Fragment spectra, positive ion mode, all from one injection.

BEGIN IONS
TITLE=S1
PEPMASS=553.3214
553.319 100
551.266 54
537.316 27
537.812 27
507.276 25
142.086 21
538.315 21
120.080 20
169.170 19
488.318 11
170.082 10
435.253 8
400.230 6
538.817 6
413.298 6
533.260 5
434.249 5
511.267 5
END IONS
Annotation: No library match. No confident formula. Losses from the precursor: C2H6O to 507.276. Fragments with one fitting formula: 170.082 C8H12NO3+, 169.170 C10H21N2+, 120.080 C8H10N+. tR 464 s.

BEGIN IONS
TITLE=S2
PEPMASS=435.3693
239.149 100 C10H23O6+
133.086 39
240.155 12
177.112 10
134.091 8
178.116 6
195.125 5
196.130 4
241.155 3
151.095 2
433.410 2
END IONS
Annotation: Tentatively CCCCCCCCCCCCCCOCCOCCOCCOCCOCCO or a related isomer (C24H50O6, [M+H]+). Class: Organooxygen compounds. tR 469 s.
Ranked candidates for C24H50O6 [M+H]+: CCCCCCCCCCCCCCOCCOCCOCCOCCOCCO, p=0.52 | none of these, p=0.48

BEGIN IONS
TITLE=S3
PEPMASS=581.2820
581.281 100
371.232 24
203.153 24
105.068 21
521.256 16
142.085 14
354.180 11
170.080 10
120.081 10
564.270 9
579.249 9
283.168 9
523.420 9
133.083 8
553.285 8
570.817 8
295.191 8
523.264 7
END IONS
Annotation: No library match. No confident formula. Losses from the precursor: CO to 553.285. Fragments with one fitting formula: 120.081 C8H10N+. tR 469 s.

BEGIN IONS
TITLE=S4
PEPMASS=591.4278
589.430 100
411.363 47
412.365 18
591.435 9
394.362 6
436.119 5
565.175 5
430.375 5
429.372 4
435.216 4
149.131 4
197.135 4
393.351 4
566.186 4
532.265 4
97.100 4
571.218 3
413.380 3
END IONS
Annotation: Tentative composition C35H59O7+. Some main peaks are unassigned, so the spectrum may be mixed. tR 469 s.

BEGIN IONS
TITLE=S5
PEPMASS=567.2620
567.262 100 C33H35N4O5+ precursor
523.270 14 C32H35N4O3+ (CO2 lost)
554.305 11
539.264 7 C32H35N4O4+ (CO lost)
549.252 7 C33H33N4O4+ (H2O lost)
554.806 7
120.081 7 C8H10N+
435.218 6 C28H27N4O+
142.087 6 C7H12NO2+
203.154 5 C13H19N2+
538.259 5 C32H34N4O4+•
524.272 5
495.274 4 C31H35N4O2+ (C2O3 lost)
450.241 4
476.221 4
465.229 4 C29H29N4O2+
170.080 4 C8H12NO3+
421.203 4 C27H25N4O+
END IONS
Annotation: Tentative composition C33H35N4O5+. Class: Tetrapyrroles and derivatives. tR 470 s.
Ranked candidates for C33H34N4O5 [M+H]+: C=Cc1c2[nH]c(c1C)C=C1NC(=C3c4[nH]c(c(C)c4C(=O)C3C(=O)O)C=c3[nH]c(c(C)c3C)=C2)C(CCC(=O)O)C1C, p=0.20 | C=Cc1c2[nH]c(c1C)C=C1NC(=C3c4[nH]c(c(C)c4C(=O)C3C(=O)O)C=c3cc(C)c([nH]3)=C2)C(CCC(=O)OC)C1C, p=0.09 | none of these, p=0.71

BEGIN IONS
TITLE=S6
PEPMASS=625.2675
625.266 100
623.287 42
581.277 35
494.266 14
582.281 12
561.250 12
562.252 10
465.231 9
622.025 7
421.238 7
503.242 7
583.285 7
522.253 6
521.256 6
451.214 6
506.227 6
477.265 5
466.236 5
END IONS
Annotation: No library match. No confident formula. Losses from the precursor: CO2 to 581.277, CH2O2 + H2O to 561.250. tR 470 s.

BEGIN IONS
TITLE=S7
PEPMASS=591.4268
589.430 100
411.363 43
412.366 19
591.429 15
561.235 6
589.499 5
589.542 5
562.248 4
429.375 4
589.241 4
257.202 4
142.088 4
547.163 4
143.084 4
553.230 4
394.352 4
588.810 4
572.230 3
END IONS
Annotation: The ion is C35H59O7+. This scan alone may not settle the call. tR 471 s.

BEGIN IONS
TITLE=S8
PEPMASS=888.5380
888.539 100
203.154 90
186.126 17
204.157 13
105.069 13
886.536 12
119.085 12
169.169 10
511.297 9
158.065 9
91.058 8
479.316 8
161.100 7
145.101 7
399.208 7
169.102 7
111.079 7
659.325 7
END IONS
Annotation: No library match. No confident formula. Fragments with one fitting formula: 169.169 C10H21N2+, 169.102 C13H13+, 145.101 C11H13+, 119.085 C9H11+, 105.069 C8H9+. tR 473 s.

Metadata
Source: Cyanobacteria
Acquired on: maXis
Title: Cyanobacteria Plate 32 33 34
MassIVE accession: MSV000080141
